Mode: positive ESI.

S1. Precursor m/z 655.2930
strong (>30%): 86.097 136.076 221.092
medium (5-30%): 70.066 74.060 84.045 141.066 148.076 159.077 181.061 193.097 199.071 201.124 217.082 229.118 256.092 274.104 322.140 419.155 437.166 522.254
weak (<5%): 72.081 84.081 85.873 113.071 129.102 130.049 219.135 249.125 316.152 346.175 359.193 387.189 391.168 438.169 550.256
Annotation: C28H43N6O12+; most likely C28H42N6O12 as [M+H]+. No structure assigned. Class: Polypeptides. Estimated probability 0.89. It comes off at 2.1 min.
Assigned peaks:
- 70.066 C4H8N+
- 74.060 C3H8NO+
- 84.045 C4H6NO+
- 84.081 C5H10N+
- 86.097 C5H12N+
- 113.071 C5H9N2O+
- 130.049 C5H8NO3+
- 136.076 C8H10NO+
- 141.066 C6H9N2O2+
- 148.076 C9H10NO+
- 159.077 C6H11N2O3+
- 181.061 C8H9N2O3+
- 193.097 C10H13N2O2+
- 199.071 C8H11N2O4+
- 201.124 C9H17N2O3+
- 217.082 C8H13N2O5+
- 221.092 C11H13N2O3+
- 229.118 C10H17N2O4+
- 256.092 C10H14N3O5+
- 274.104 C10H16N3O6+
- 322.140 C15H20N3O5+
- 522.254 C23H40NO12+

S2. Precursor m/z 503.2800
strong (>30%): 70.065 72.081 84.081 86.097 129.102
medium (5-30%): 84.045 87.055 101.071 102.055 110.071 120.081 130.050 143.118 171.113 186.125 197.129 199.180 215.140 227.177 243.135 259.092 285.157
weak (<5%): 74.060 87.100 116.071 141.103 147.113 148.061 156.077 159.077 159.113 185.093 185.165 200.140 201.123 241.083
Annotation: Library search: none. No formula scored well. Low-mass fragments fit 171.113 C8H15N2O2+, 143.118 C7H15N2O+, 130.050 C5H8NO3+, 120.081 C8H10N+, 110.071 C5H8N3+, 102.055 C4H8NO2+, 101.071 C4H9N2O+, 87.055 C3H7N2O+, 86.097 C5H12N+, 84.081 C5H10N+, 84.045 C4H6NO+, 72.081 C4H10N+, 70.065 C4H8N+. Possible markers: 86.097 (leucine or isoleucine immonium), 84.081 (lysine or pipecolate immonium), 84.045 (glutamate or glutamine fragment). It comes off at 2.1 min.

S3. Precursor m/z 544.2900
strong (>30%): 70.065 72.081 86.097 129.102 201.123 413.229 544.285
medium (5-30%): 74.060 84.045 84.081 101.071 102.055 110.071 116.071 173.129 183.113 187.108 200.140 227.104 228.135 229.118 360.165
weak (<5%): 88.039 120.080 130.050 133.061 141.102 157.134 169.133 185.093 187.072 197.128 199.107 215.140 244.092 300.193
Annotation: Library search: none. No formula scored well. Low-mass fragments fit 173.129 C8H17N2O2+, 130.050 C5H8NO3+, 116.071 C5H10NO2+, 110.071 C5H8N3+, 102.055 C4H8NO2+, 101.071 C4H9N2O+, 86.097 C5H12N+, 84.081 C5H10N+, 84.045 C4H6NO+, 74.060 C3H8NO+, 72.081 C4H10N+, 70.065 C4H8N+. Possible markers: 110.071 (histidine immonium), 86.097 (leucine or isoleucine immonium), 84.081 (lysine or pipecolate immonium). It comes off at 2.1 min.

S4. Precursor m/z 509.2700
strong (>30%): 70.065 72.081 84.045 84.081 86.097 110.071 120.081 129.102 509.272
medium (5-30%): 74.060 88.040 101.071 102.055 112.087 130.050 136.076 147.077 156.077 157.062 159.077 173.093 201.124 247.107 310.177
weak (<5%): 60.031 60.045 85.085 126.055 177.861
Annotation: C21H38N6NaO7+; most likely C21H38N6O7 as [M+Na]+. No structure assigned. Another ion of the same compound would help confirm this. Estimated probability 0.79. It comes off at 2.1 min.
Assigned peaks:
- 60.045 C2H6NO+
- 70.065 C4H8N+
- 72.081 C4H10N+
- 74.060 C3H8NO+
- 84.045 C4H6NO+
- 84.081 C5H10N+
- 86.097 C5H12N+
- 88.040 C3H6NO2+
- 101.071 C4H9N2O+
- 102.055 C4H8NO2+
- 110.071 C5H8N3+
- 112.087 C5H10N3+
- 120.081 C8H10N+
- 126.055 C6H8NO2+
- 130.050 C5H8NO3+
- 136.076 C8H10NO+
- 147.077 C5H11N2O3+
- 156.077 C6H10N3O2+
- 159.077 C6H11N2O3+
- 173.093 C7H13N2O3+
- 247.107 C13H15N2O3+
- 310.177 C15H24N3O4+
- 509.272 C21H38N6NaO7+ (precursor)

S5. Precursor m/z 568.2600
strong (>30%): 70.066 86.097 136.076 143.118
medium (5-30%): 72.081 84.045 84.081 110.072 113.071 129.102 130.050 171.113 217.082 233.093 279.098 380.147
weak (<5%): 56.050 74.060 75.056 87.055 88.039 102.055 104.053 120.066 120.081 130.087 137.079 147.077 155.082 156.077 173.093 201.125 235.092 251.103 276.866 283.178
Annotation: C25H38N5O10+; most likely C25H37N5O10 as [M+H]+. No structure assigned. This scan alone may not settle the call. Estimated probability 0.83. It comes off at 2.2 min.
Assigned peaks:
- 56.050 C3H6N+
- 70.066 C4H8N+
- 72.081 C4H10N+
- 74.060 C3H8NO+
- 75.056 C2H7N2O+
- 84.045 C4H6NO+
- 84.081 C5H10N+
- 86.097 C5H12N+
- 88.039 C3H6NO2+
- 110.072 C5H8N3+
- 113.071 C5H9N2O+
- 120.066 C4H10NO3+
- 130.050 C5H8NO3+
- 136.076 C8H10NO+
- 143.118 C7H15N2O+
- 171.113 C8H15N2O2+
- 217.082 C8H13N2O5+
- 233.093 C12H13N2O3+
- 251.103 C12H15N2O4+
- 279.098 C13H15N2O5+
- 380.147 C19H24O8+•

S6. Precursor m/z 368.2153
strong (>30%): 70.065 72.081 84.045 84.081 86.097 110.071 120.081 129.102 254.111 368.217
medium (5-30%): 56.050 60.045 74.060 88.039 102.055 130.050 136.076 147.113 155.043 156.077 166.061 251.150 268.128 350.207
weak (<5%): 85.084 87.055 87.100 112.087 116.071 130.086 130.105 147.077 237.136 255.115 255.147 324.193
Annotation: Best ion formula, uncertain: C16H31N3NaO5+. Another ion of the same compound would help confirm this. Estimated probability 0.70. It comes off at 2.1 min.
Assigned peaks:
- 56.050 C3H6N+
- 60.045 C2H6NO+
- 70.065 C4H8N+
- 72.081 C4H10N+
- 74.060 C3H8NO+
- 84.045 C4H6NO+
- 84.081 C5H10N+
- 86.097 C5H12N+
- 88.039 C3H6NO2+
- 102.055 C4H8NO2+
- 110.071 C5H8N3+
- 116.071 C5H10NO2+
- 120.081 C8H10N+
- 130.050 C5H8NO3+
- 130.086 C6H12NO2+
- 136.076 C8H10NO+
- 147.077 C5H11N2O3+
- 147.113 C6H15N2O2+
- 155.043 C4H8N2NaO3+
- 156.077 C6H10N3O2+
- 166.061 C7H8N3O2+
- 254.111 C9H17N3NaO4+
- 368.217 C16H31N3NaO5+ (precursor)

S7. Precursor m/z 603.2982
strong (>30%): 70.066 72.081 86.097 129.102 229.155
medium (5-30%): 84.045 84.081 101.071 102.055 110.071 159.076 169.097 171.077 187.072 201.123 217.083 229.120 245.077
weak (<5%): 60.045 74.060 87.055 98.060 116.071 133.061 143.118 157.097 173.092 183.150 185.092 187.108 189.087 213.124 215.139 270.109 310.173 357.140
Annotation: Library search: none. Tentative formulas, best first: C25H43N6O11+ (100% of fragment height). Low-mass fragments fit 171.077 C7H11N2O3+, 169.097 C8H13N2O2+, 159.076 C6H11N2O3+, 110.071 C5H8N3+, 102.055 C4H8NO2+, 101.071 C4H9N2O+, 86.097 C5H12N+, 84.081 C5H10N+, 84.045 C4H6NO+, 72.081 C4H10N+, 70.066 C4H8N+. Possible markers: 86.097 (leucine or isoleucine immonium), 84.081 (lysine or pipecolate immonium), 70.066 (proline immonium). It comes off at 2.2 min.

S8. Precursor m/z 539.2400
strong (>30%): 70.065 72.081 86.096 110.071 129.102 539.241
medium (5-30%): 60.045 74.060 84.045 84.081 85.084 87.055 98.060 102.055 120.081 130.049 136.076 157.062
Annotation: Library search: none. Tentative formulas, best first: C30H31N6O4+ (93% of fragment height). Low-mass fragments fit 136.076 C8H10NO+, 130.049 C5H8NO3+, 120.081 C8H10N+, 110.071 C5H8N3+, 102.055 C4H8NO2+, 98.060 C5H8NO+, 87.055 C3H7N2O+, 86.096 C5H12N+, 84.081 C5H10N+, 84.045 C4H6NO+, 74.060 C3H8NO+, 72.081 C4H10N+, 70.065 C4H8N+, 60.045 C2H6NO+. Possible markers: 136.076 (tyrosine immonium), 110.071 (histidine immonium), 86.096 (leucine or isoleucine immonium). It comes off at 2.0 min.

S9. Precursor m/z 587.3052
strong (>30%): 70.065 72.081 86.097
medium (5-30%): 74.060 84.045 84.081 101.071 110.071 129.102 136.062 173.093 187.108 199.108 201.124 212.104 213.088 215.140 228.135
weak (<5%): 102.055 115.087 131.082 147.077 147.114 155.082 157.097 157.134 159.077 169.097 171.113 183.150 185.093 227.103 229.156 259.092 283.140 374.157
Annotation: C25H43N6O10+; most likely C25H42N6O10 as [M+H]+. No structure assigned. This scan alone may not settle the call. Estimated probability 0.75. It comes off at 2.1 min.
Assigned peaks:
- 70.065 C4H8N+
- 72.081 C4H10N+
- 74.060 C3H8NO+
- 84.045 C4H6NO+
- 84.081 C5H10N+
- 86.097 C5H12N+
- 101.071 C4H9N2O+
- 102.055 C4H8NO2+
- 110.071 C5H8N3+
- 115.087 C5H11N2O+
- 136.062 C5H6N5+
- 155.082 C7H11N2O2+
- 157.097 C7H13N2O2+
- 157.134 C8H17N2O+
- 159.077 C6H11N2O3+
- 169.097 C8H13N2O2+
- 173.093 C7H13N2O3+
- 183.150 C10H19N2O+
- 185.093 C8H13N2O3+
- 187.108 C8H15N2O3+
- 199.108 C9H15N2O3+
- 201.124 C9H17N2O3+
- 212.104 C9H14N3O3+
- 213.088 C10H9N6+
- 215.140 C10H19N2O3+
- 227.103 C10H15N2O4+
- 228.135 C10H18N3O3+

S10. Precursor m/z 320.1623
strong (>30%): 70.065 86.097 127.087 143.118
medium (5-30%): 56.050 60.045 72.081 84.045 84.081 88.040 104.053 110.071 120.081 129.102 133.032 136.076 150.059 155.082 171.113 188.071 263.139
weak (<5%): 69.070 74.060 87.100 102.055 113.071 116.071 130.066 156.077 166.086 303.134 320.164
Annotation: Best ion formula, uncertain: C13H26N3O4S+. Estimated probability 0.69. It comes off at 2.1 min.
Assigned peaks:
- 56.050 C3H6N+
- 60.045 C2H6NO+
- 69.070 C5H9+
- 70.065 C4H8N+
- 72.081 C4H10N+
- 84.045 C4H6NO+
- 84.081 C5H10N+
- 86.097 C5H12N+
- 88.040 C3H6NO2+
- 102.055 C4H8NO2+
- 104.053 C4H10NS+
- 110.071 C5H8N3+
- 113.071 C5H9N2O+
- 120.081 C8H10N+
- 127.087 C6H11N2O+
- 133.032 C5H9O2S+
- 136.076 C8H10NO+
- 143.118 C7H15N2O+
- 150.059 C5H12NO2S+
- 155.082 C7H11N2O2+
- 156.077 C6H10N3O2+
- 171.113 C8H15N2O2+
- 320.164 C13H26N3O4S+ (precursor)

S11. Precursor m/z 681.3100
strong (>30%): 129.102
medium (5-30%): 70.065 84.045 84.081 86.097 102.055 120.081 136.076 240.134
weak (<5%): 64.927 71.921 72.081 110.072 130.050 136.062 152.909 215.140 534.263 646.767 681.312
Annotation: C30H45N6O12+; most likely C30H44N6O12 as [M+H]+. No structure assigned. This scan alone may not settle the call. Estimated probability 0.81. It comes off at 2.1 min.
Assigned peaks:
- 70.065 C4H8N+
- 84.045 C4H6NO+
- 84.081 C5H10N+
- 86.097 C5H12N+
- 102.055 C4H8NO2+
- 120.081 C8H10N+
- 130.050 C5H8NO3+
- 136.076 C8H10NO+
- 215.140 C10H19N2O3+
- 240.134 C11H18N3O3+
- 681.312 C30H45N6O12+ (precursor)

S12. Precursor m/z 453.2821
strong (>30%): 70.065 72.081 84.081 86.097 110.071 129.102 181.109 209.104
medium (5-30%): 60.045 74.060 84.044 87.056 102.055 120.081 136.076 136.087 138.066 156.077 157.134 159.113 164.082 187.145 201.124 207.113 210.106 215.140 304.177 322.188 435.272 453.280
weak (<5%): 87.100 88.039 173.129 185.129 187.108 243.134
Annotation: C21H37N6O5+; most likely C21H36N6O5 as [M+H]+. No structure assigned. Class: Polypeptides. Estimated probability 0.90. It comes off at 2.2 min.
Assigned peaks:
- 60.045 C2H6NO+
- 70.065 C4H8N+
- 72.081 C4H10N+
- 74.060 C3H8NO+
- 84.044 C4H6NO+
- 84.081 C5H10N+
- 86.097 C5H12N+
- 87.056 C3H7N2O+
- 102.055 C4H8NO2+
- 110.071 C5H8N3+
- 120.081 C8H10N+
- 136.076 C8H10NO+
- 136.087 C7H10N3+
- 138.066 C6H8N3O+
- 156.077 C6H10N3O2+
- 157.134 C8H17N2O+
- 159.113 C7H15N2O2+
- 164.082 C8H10N3O+
- 181.109 C8H13N4O+
- 187.145 C9H19N2O2+
- 201.124 C9H17N2O3+
- 207.113 C11H15N2O2+
- 209.104 C9H13N4O2+
- 215.140 C10H19N2O3+
- 304.177 C15H22N5O2+
- 322.188 C15H24N5O3+
- 435.272 C21H35N6O4+ loss of H2O
- 453.280 C21H37N6O5+ (precursor)

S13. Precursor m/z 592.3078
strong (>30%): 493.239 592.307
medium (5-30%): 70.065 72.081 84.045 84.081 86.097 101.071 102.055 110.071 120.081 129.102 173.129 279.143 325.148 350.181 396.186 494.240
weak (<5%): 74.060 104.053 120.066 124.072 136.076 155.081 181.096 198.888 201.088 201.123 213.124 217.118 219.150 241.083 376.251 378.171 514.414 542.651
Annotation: Best ion formula, uncertain: C25H43N7NaO8+. Estimated probability 0.59. It comes off at 2.1 min.
Assigned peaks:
- 70.065 C4H8N+
- 72.081 C4H10N+
- 74.060 C3H8NO+
- 84.045 C4H6NO+
- 84.081 C5H10N+
- 86.097 C5H12N+
- 101.071 C4H9N2O+
- 102.055 C4H8NO2+
- 110.071 C5H8N3+
- 120.081 C8H10N+
- 155.081 C7H11N2O2+
- 173.129 C8H17N2O2+
- 201.123 C9H17N2O3+
- 213.124 C10H17N2O3+
- 219.150 C13H19N2O+
- 396.186 C15H27N5NaO6+
- 493.239 C20H34N6NaO7+ loss of C5H9NO
- 592.307 C25H43N7NaO8+ (precursor)

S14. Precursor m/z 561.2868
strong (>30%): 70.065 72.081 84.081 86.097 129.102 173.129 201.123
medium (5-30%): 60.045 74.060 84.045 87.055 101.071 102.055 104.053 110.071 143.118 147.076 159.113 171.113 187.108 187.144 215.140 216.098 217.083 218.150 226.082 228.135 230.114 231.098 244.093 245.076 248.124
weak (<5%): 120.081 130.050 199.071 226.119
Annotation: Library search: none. No formula scored well. Low-mass fragments fit 173.129 C8H17N2O2+, 171.113 C8H15N2O2+, 159.113 C7H15N2O2+, 147.076 C5H11N2O3+, 143.118 C7H15N2O+, 110.071 C5H8N3+, 102.055 C4H8NO2+, 101.071 C4H9N2O+, 87.055 C3H7N2O+, 86.097 C5H12N+, 84.081 C5H10N+, 84.045 C4H6NO+, 74.060 C3H8NO+, 72.081 C4H10N+, 70.065 C4H8N+, 60.045 C2H6NO+. Possible markers: 110.071 (histidine immonium), 86.097 (leucine or isoleucine immonium), 84.081 (lysine or pipecolate immonium). It comes off at 2.2 min.

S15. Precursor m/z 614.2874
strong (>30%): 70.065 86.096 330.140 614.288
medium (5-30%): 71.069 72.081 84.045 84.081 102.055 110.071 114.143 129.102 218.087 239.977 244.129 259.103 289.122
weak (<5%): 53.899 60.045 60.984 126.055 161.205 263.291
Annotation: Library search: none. Tentative formulas, best first: C23H44N5O14+ (81% of fragment height). Low-mass fragments fit 126.055 C6H8NO2+, 110.071 C5H8N3+, 102.055 C4H8NO2+, 86.096 C5H12N+, 84.081 C5H10N+, 84.045 C4H6NO+, 72.081 C4H10N+, 70.065 C4H8N+, 60.045 C2H6NO+. Possible markers: 86.096 (leucine or isoleucine immonium), 84.081 (lysine or pipecolate immonium), 70.065 (proline immonium). It comes off at 2.1 min.

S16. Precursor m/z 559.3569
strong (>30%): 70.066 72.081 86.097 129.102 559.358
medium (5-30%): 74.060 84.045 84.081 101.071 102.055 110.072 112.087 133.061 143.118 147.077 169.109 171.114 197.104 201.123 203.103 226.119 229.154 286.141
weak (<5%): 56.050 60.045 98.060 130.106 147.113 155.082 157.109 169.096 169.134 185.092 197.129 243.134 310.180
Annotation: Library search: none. No formula scored well. Low-mass fragments fit 147.077 C5H11N2O3+, 143.118 C7H15N2O+, 112.087 C5H10N3+, 110.072 C5H8N3+, 102.055 C4H8NO2+, 101.071 C4H9N2O+, 86.097 C5H12N+, 84.081 C5H10N+, 84.045 C4H6NO+, 74.060 C3H8NO+, 72.081 C4H10N+, 70.066 C4H8N+. Possible markers: 110.072 (histidine immonium), 86.097 (leucine or isoleucine immonium), 84.081 (lysine or pipecolate immonium). It comes off at 2.1 min.

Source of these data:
Species: Mus musculus
Acquired on: Q Exactive
Sample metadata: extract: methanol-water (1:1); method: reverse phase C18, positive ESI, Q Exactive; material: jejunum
Project: ABX 3D Mouse Plates 1-16
MassIVE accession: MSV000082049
